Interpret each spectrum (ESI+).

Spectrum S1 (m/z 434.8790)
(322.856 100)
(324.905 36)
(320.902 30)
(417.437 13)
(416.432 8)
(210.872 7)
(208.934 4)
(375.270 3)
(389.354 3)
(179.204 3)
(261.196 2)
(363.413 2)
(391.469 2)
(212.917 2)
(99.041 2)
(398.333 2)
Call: Likely inorganic or metal-containing ion. A better scan would help confirm this. (p = 0.78). Retention 79.3 min.

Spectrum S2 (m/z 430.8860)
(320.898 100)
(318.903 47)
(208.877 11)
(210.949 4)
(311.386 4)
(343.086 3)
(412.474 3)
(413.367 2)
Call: Tentative composition C9H16Cl6O4P+. What was isolated is the M+2 isotope of that ion. Retention 78.7 min.

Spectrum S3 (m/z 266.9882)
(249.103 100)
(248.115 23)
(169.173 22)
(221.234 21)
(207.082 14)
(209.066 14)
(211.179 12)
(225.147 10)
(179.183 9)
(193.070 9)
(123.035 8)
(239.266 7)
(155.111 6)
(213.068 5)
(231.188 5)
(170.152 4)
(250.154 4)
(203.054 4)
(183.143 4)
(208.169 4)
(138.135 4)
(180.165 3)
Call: Likely inorganic or metal-containing ion. A better scan would help confirm this. (p = 0.78). Retention 79.0 min.

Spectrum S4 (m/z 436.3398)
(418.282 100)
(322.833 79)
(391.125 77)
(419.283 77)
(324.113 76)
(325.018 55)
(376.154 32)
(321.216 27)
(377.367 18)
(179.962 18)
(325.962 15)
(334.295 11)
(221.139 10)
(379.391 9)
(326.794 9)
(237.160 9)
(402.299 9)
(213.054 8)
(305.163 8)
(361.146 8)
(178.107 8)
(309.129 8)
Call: Tentative composition C26H46NO4+. Much of the strong signal is not assigned to this ion. Retention 79.0 min.

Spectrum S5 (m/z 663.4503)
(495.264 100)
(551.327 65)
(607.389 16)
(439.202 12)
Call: [M+H]+ of C42H63O4P, probably Tris(2,4-di-tert-butylphenyl)phosphate, CC(C)(C)c1ccc(OP(=O)(Oc2ccc(C(C)(C)C)cc2C(C)(C)C)Oc2ccc(C(C)(C)C)cc2C(C)(C)C)c(C(C)(C)C)c1. Likely class: Organic phosphoric acids and derivatives. (p = 0.80). Retention 78.9 min.
Chance of each structure for C42H63O4P [M+H]+: Tris(2,4-di-tert-butylphenyl)phosphate, CC(C)(C)c1ccc(OP(=O)(Oc2ccc(C(C)(C)C)cc2C(C)(C)C)Oc2ccc(C(C)(C)C)cc2C(C)(C)C)c(C(C)(C)C)c1: 0.80; tris(3,5-ditert-butylphenyl) phosphate, CC(C)(C)c1cc(OP(=O)(Oc2cc(C(C)(C)C)cc(C(C)(C)C)c2)Oc2cc(C(C)(C)C)cc(C(C)(C)C)c2)cc(C(C)(C)C)c1: 0.04; other: 0.16
Annotated peaks: 439.202 = C26H32O4P+; 495.264 = C30H40O4P+; 551.327 = C34H48O4P+; 607.389 = C38H56O4P+ (C4H8 lost)

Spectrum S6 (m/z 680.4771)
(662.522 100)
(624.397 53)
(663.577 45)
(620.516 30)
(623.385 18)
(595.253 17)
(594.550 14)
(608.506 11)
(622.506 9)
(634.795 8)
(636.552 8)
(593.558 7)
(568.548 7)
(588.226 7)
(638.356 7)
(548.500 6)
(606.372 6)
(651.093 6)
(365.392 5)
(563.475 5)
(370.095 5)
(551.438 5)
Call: Tentative composition C42H67NO4P+. This ion alone may not settle the call. Much of the strong signal is not assigned to this ion. Retention 79.1 min.

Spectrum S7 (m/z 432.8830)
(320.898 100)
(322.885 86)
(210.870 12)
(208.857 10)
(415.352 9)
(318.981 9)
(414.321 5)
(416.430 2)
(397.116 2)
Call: Likely inorganic or metal-containing ion. A better scan would help confirm this. (p = 0.78). Retention 79.4 min.

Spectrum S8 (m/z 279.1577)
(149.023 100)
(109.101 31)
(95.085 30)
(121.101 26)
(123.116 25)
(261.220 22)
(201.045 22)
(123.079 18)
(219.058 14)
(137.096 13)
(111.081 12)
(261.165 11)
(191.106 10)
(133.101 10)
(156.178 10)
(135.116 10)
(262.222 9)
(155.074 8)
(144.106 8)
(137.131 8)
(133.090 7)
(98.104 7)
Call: Likely formula C16H22O4 ([M+H]+, ion C16H23O4+). Likely class: Benzene and substituted derivatives. (p = 0.86). Retention 79.4 min.
Chance of each structure for C16H22O4 [M+H]+: Dibutyl phthalate, CCCCOC(=O)c1ccccc1C(=O)OCCCC: 0.09; Octyl hydrogen phthalate, CCCCCCCCOC(=O)c1ccccc1C(=O)O: 0.03; other: 0.88
Annotated peaks: 95.085 = C7H11+; 109.101 = C8H13+; 111.081 = C7H11O+; 121.101 = C9H13+; 123.079 = C8H11O+; 123.116 = C9H15+; 133.101 = C10H13+; 135.116 = C10H15+; 137.096 = C9H13O+; 149.023 = C8H5O3+; 191.106 = C12H15O2+ (C4H8O2 lost)

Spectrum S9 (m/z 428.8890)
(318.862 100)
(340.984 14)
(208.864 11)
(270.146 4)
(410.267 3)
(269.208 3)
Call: Ion formula C9H16Cl6O4P+; adduct and structure open. A better scan would help confirm this. Retention 78.8 min.

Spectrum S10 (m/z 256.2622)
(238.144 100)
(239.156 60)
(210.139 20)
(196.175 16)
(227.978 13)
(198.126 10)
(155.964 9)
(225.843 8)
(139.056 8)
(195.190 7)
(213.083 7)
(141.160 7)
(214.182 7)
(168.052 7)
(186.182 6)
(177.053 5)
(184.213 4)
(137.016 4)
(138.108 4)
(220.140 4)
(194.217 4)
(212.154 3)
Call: Tentative composition C16H34NO+. Much of the strong signal is not assigned to this ion. Retention 78.4 min.

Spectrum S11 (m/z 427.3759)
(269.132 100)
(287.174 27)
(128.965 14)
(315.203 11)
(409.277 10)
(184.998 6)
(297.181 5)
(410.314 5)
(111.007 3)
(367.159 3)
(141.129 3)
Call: Ion formula C26H51O4+; adduct and structure open. A better scan would help confirm this. Much of the strong signal is not assigned to this ion. Retention 79.1 min.

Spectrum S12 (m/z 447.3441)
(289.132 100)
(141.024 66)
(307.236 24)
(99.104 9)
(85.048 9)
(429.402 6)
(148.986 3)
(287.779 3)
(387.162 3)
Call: Tentative composition C28H47O4+. A better scan would help confirm this. Much of the strong signal is not assigned to this ion. Retention 79.2 min.

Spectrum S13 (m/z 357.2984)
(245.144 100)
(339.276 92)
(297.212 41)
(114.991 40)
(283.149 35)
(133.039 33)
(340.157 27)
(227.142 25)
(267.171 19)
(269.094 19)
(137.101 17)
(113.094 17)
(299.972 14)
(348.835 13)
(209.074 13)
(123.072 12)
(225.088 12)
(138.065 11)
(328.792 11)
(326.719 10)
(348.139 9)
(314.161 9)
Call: Tentative composition C21H41O4+. A better scan would help confirm this. Much of the strong signal is not assigned to this ion. Retention 78.5 min.

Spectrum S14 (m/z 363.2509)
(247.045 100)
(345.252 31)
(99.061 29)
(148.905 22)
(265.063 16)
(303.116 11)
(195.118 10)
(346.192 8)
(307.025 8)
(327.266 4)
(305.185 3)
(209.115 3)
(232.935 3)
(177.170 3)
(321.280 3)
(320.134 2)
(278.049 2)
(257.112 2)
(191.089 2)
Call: Ion formula C22H35O4+; adduct and structure open. A better scan would help confirm this. Much of the strong signal is not assigned to this ion. Retention 78.8 min.

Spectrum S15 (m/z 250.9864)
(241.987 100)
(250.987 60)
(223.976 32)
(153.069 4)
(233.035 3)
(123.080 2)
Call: Likely inorganic or metal-containing ion. (p = 0.80). Retention 79.3 min.

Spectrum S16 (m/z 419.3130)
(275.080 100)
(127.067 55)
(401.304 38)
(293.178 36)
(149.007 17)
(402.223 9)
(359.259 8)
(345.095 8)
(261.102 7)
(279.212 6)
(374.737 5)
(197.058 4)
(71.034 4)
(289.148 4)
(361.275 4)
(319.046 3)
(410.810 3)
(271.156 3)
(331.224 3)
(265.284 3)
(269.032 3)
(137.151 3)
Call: Tentative composition C26H43O4+. Much of the strong signal is not assigned to this ion. Retention 79.4 min.

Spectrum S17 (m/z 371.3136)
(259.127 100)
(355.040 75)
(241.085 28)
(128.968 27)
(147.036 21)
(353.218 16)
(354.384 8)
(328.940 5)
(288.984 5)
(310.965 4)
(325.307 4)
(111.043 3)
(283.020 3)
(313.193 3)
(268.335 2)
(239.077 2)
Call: Ion formula C22H43O4+; adduct and structure open. A better scan would help confirm this. Much of the strong signal is not assigned to this ion. Retention 79.0 min.

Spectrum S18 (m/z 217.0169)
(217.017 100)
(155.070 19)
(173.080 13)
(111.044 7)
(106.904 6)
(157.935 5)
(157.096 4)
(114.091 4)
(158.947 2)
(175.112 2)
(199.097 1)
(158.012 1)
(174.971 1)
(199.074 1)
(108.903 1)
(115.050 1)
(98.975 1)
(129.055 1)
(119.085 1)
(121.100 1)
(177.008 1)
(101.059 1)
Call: Fragments with one fitting formula: 111.044 C6H7O2+. Retention 78.8 min.

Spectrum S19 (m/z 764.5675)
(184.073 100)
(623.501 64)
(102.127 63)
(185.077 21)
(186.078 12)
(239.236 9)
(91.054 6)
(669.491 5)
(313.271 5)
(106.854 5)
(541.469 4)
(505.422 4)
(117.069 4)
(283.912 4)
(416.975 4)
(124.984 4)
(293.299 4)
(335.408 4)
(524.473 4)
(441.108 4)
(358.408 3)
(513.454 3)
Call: Fragments with one fitting formula: 102.127 C6H16N+, 91.054 C7H7+. Retention 78.7 min.

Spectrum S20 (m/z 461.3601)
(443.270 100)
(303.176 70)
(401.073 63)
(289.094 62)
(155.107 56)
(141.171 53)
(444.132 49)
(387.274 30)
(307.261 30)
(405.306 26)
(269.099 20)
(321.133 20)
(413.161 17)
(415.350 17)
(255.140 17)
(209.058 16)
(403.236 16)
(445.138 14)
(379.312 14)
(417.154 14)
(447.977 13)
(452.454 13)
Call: Tentative composition C29H49O4+. Much of the strong signal is not assigned to this ion. Retention 78.7 min.

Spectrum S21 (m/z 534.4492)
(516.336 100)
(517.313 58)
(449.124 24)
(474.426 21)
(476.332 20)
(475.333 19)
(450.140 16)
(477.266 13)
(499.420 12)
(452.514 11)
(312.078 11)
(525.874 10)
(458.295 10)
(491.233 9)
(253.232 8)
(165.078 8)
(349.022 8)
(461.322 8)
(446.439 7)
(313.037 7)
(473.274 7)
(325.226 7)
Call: Tentative composition C33H60NO4+. A better scan would help confirm this. Much of the strong signal is not assigned to this ion. Retention 79.1 min.

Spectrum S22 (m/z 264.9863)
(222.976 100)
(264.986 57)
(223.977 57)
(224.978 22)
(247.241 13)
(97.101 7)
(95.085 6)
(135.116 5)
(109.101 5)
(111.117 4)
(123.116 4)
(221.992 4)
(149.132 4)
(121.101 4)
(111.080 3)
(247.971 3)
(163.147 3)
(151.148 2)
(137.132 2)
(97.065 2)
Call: Neutral losses: C2H2O to 222.976. Retention 78.5 min.

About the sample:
Species: Mus musculus
MS platform: LTQ Orbitrap Velos
Sample metadata: extract: MPLEx chloroform/methanol, lipid phase; material: brain cortex; strain: C57BL/6J; time: 1 days; treatment: West Nile virus E218A mutant; method: LC-MS/MS lipidomics, positive mode, C18 150 mm
Dataset: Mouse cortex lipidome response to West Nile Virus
Tags: omics, lipidomics, WNV
